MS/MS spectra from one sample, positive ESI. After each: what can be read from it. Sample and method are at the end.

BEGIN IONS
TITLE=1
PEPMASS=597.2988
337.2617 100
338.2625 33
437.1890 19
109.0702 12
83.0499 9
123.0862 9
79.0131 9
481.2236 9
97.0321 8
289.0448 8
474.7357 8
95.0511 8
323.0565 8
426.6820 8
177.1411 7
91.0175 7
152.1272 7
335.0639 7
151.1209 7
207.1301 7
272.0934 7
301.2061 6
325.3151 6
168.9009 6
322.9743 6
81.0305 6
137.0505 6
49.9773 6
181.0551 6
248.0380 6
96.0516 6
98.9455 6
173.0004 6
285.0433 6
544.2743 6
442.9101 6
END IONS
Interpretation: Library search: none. No confident formula. By mass alone: 83.0499 C5H7O+. RT 310 s.

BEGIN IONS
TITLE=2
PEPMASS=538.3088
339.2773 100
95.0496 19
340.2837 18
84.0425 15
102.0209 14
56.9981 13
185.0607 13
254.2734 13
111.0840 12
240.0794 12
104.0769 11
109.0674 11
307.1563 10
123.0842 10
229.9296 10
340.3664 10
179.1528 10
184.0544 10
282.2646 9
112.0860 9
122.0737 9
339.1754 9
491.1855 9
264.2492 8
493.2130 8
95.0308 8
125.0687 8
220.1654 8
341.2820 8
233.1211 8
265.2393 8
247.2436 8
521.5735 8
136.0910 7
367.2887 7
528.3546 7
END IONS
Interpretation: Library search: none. No confident formula. By mass alone: 95.0496 C6H7O+, 56.9981 C2HO2+. RT 334 s.

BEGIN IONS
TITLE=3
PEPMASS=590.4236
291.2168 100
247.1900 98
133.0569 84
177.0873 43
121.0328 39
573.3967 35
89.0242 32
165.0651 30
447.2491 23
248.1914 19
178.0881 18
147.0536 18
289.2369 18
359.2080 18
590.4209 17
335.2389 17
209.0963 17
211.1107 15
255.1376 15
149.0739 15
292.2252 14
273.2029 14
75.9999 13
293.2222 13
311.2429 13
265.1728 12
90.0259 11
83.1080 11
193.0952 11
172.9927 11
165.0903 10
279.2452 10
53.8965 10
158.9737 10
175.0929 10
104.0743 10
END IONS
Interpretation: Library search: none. No confident formula. Neutral losses: NH3 to 573.3967. By mass alone: 89.0242 C3H5O3+. RT 361 s.

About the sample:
Organism: Homo sapiens
Acquired on: maXis
Material: sputum
Method: C18 reversed-phase, positive ESI, maXis qTOF
Study: Cross Sectional CF Sputum Samples
Tags: cystic fibrosis, sputum
Accession: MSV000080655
